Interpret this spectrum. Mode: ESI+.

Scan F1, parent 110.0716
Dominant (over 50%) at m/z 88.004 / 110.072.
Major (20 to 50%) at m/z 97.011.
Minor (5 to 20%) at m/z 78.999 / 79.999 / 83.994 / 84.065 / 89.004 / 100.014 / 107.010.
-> Ion formula probably C5H8N3+. A better scan would help confirm this. Elutes at 9.1 min.

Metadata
MS platform: maXis
Run type: blank
Method: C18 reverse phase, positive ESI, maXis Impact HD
Data set: HMP cultures full set
